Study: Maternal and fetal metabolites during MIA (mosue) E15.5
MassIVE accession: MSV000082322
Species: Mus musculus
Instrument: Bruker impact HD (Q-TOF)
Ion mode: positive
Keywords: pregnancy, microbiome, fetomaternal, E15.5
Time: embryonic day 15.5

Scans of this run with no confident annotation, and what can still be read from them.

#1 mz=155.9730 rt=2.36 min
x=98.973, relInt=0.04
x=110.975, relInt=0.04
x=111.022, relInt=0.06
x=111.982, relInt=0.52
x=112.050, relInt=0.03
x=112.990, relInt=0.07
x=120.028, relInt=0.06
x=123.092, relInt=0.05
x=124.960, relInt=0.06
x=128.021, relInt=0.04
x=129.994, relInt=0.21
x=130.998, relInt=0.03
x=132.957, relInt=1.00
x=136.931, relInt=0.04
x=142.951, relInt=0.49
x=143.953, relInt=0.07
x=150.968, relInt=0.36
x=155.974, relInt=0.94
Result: Reads as inorganic or metal-containing ion. Estimated probability 0.80.

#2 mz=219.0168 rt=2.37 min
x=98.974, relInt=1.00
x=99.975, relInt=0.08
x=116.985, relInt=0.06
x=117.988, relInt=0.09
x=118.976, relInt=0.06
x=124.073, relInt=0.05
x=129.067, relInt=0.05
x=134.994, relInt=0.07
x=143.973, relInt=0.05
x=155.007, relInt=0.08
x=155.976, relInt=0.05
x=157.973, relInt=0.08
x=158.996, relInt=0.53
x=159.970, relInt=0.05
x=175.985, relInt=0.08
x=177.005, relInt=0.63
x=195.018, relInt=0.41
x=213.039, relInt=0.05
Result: Reads as metal adduct ion. Estimated probability 0.79.

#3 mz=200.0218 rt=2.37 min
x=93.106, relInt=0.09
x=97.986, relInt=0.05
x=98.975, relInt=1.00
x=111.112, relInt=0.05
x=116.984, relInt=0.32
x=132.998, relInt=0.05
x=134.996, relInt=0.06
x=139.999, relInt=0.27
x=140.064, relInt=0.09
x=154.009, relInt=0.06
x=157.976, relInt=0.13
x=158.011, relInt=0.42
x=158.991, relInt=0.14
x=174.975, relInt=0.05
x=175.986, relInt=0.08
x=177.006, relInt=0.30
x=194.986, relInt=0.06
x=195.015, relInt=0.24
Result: Reads as calcium adduct ion (CaC6H10NO4+). Estimated probability 0.97.

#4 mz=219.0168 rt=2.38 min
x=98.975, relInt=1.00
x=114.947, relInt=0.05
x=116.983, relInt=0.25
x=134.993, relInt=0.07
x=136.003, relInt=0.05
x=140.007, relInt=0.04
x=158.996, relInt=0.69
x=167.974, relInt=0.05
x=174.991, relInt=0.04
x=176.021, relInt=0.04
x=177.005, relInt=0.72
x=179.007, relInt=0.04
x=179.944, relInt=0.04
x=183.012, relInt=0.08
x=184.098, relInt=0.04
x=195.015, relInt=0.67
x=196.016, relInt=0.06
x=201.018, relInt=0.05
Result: Reads as metal adduct ion. Estimated probability 0.79.

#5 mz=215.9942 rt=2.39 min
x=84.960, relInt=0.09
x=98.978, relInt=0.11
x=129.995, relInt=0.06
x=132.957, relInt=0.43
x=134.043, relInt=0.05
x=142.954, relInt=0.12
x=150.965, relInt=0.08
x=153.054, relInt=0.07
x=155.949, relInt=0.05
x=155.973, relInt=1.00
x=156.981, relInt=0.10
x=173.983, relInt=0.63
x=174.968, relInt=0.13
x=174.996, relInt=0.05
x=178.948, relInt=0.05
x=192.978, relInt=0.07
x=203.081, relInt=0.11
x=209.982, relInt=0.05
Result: Reads as inorganic or metal-containing ion. Estimated probability 0.80.

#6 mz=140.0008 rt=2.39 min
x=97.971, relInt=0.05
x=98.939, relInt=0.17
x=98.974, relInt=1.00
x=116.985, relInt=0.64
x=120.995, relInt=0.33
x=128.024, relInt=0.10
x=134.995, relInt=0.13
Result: Reads as inorganic or metal-containing ion. Estimated probability 0.80.

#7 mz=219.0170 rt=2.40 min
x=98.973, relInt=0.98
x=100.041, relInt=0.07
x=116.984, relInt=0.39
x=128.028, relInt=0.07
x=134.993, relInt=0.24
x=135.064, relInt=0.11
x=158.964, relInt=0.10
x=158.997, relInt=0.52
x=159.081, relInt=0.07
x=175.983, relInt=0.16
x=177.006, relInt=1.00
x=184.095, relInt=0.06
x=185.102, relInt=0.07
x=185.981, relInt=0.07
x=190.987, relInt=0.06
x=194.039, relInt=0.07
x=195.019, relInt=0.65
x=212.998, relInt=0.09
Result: Reads as metal adduct ion. Estimated probability 0.79.

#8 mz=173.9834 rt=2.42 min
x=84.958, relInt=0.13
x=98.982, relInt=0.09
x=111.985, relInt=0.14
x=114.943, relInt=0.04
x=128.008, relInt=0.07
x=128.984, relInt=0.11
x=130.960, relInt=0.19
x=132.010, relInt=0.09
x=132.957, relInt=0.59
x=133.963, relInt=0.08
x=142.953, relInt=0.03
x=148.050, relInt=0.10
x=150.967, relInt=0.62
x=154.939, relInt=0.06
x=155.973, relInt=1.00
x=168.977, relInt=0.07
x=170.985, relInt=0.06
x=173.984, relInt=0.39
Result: Reads as inorganic or metal-containing ion. Estimated probability 0.80.

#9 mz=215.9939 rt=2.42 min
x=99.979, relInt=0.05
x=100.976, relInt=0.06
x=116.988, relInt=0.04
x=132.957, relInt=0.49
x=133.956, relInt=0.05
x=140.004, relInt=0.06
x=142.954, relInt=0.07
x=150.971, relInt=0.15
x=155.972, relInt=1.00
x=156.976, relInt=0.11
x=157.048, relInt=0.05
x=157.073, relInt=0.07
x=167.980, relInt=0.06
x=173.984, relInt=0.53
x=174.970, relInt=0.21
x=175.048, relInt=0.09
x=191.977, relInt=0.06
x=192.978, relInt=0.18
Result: Reads as inorganic or metal-containing ion. Estimated probability 0.80.

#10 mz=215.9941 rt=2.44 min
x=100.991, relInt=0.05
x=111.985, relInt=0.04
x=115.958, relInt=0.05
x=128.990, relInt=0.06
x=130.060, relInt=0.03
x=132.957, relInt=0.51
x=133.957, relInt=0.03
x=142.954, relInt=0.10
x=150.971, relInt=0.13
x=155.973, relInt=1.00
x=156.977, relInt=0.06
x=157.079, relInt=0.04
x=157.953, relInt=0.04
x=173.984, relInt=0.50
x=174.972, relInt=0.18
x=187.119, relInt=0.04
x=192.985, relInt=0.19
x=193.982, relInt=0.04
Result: Reads as inorganic or metal-containing ion. Estimated probability 0.80.

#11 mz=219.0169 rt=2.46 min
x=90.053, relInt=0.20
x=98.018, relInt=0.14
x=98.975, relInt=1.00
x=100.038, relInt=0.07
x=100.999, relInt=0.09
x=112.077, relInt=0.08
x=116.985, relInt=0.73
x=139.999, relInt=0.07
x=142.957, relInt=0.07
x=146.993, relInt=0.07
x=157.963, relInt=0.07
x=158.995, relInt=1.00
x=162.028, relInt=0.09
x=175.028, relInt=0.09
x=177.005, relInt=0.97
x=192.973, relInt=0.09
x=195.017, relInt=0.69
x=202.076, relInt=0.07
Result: Reads as metal adduct ion. Estimated probability 0.79.

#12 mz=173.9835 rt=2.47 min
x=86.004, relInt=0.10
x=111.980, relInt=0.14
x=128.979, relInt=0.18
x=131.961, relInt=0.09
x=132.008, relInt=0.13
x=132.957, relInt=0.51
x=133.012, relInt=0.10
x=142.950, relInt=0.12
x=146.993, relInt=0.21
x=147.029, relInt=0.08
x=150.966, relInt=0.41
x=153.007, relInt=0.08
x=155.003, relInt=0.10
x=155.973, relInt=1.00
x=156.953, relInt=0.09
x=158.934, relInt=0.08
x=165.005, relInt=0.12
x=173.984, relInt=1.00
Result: Reads as inorganic or metal-containing ion. Estimated probability 0.80.

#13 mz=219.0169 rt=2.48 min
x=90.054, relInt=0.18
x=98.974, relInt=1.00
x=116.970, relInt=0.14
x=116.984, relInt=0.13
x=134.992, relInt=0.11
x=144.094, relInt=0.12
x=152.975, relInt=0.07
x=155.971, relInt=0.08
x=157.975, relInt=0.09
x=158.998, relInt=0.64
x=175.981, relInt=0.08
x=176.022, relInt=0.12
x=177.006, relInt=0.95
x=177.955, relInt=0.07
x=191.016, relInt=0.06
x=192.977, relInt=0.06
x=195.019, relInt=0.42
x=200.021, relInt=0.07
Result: Reads as metal adduct ion. Estimated probability 0.79.

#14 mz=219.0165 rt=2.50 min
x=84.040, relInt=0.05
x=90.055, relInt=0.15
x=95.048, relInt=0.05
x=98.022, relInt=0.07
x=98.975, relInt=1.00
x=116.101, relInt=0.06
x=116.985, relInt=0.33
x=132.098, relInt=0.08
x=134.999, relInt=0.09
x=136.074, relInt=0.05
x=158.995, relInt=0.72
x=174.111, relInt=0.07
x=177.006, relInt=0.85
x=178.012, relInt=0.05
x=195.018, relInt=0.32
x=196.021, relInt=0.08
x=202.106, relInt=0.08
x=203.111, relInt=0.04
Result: Reads as metal adduct ion. Estimated probability 0.79.

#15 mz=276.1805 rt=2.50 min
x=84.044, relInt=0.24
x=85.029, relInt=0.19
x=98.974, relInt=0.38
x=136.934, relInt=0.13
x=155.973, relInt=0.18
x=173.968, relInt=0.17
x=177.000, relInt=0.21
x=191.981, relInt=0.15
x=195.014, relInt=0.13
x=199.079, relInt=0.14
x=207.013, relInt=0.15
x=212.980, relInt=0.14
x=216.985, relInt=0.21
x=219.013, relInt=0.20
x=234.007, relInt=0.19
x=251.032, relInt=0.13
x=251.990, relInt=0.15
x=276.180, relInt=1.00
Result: Fragments with one fitting formula: 85.029 C4H5O2+, 84.044 C4H6NO+. Commonly read as 84.044 (glutamate or glutamine fragment), though other structures fit.

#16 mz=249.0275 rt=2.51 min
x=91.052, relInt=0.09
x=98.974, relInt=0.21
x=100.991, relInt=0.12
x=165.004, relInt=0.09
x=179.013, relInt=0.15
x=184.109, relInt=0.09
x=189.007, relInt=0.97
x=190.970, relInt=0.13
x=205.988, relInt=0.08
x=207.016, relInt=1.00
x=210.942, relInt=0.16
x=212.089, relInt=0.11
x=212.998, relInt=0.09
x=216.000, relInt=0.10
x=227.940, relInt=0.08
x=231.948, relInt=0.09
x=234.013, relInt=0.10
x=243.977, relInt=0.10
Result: Mass differences fit C2H2O to 207.016, C2H4O2 to 189.007.

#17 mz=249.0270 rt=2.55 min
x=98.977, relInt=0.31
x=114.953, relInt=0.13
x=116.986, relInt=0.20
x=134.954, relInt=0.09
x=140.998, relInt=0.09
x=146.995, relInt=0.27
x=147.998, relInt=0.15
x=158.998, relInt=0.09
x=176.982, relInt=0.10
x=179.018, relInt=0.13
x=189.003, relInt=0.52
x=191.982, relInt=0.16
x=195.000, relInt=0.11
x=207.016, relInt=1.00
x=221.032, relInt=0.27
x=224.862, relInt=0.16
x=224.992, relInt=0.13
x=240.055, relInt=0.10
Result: Mass differences fit CO to 221.032, C2H2O to 207.016, C5H8O4 to 116.986.

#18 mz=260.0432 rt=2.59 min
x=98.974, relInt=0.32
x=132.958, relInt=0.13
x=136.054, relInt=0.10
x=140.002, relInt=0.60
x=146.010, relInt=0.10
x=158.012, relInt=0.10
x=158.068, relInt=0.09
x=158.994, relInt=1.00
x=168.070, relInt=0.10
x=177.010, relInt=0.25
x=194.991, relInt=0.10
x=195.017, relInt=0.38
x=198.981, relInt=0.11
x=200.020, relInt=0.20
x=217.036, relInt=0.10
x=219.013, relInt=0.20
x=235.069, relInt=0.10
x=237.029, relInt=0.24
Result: Reads as calcium adduct ion (CaC8H14NO6+). Estimated probability 0.95.

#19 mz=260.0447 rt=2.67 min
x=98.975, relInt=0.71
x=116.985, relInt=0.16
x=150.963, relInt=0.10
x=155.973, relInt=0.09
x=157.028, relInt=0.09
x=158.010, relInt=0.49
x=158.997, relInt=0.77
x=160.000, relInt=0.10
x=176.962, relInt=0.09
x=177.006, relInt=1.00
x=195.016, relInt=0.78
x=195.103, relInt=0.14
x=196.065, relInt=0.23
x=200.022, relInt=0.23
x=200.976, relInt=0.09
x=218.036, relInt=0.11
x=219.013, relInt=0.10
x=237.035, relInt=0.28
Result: Reads as calcium adduct ion (CaC8H14NO6+). Estimated probability 0.95.

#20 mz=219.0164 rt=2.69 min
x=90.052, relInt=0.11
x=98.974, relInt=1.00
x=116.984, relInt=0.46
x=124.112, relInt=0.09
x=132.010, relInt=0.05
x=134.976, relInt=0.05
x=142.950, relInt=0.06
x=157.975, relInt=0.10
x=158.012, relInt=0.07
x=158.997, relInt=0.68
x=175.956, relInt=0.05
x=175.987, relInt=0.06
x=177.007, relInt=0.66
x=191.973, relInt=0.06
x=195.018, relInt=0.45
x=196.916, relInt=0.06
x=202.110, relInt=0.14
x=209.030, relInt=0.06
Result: Reads as metal adduct ion. Estimated probability 0.79.

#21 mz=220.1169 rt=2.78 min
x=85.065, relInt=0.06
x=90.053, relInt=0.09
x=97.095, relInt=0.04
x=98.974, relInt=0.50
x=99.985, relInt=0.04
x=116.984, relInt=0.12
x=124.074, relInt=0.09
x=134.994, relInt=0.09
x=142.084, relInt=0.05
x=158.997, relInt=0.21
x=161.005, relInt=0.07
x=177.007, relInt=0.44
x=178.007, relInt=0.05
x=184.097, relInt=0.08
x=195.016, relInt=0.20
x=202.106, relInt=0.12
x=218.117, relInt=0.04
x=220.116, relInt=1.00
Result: Ion formula C9H18NO5+; adduct and structure open. Much of the strong signal is not assigned to this ion.

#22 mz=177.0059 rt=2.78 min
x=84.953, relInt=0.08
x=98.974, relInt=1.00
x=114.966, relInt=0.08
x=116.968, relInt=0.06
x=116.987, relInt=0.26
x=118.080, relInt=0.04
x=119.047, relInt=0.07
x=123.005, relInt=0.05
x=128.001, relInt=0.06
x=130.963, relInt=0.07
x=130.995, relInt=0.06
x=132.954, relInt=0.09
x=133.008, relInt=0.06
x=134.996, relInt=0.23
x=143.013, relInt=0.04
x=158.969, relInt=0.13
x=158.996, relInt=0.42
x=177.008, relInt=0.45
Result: Reads as inorganic or metal-containing ion. Estimated probability 0.80.

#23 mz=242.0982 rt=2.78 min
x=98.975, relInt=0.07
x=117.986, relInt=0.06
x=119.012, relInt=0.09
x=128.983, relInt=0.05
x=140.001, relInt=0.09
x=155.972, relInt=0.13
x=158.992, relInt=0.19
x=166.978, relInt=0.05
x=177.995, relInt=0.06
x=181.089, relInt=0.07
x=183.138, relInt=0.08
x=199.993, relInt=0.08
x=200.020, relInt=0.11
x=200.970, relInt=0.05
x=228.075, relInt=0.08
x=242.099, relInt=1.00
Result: Ion formula C9H17NNaO5+; adduct and structure open. Another ion of the same compound would help confirm this.

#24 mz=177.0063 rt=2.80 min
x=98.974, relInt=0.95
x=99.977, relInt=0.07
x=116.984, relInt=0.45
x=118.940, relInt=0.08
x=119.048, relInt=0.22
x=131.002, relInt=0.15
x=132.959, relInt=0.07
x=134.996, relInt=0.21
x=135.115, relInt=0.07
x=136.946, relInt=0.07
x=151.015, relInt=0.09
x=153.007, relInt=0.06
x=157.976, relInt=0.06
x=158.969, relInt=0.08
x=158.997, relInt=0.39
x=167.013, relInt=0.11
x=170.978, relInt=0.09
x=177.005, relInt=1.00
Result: Reads as inorganic or metal-containing ion. Estimated probability 0.80.

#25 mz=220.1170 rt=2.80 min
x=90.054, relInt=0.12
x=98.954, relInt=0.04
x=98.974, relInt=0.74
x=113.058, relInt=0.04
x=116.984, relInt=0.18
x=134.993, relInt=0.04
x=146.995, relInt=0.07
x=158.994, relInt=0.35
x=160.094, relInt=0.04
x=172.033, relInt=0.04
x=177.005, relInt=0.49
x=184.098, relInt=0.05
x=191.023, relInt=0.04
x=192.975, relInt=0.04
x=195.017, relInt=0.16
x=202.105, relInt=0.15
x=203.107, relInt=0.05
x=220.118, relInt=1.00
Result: Ion formula C9H18NO5+; adduct and structure open. Much of the strong signal is not assigned to this ion.
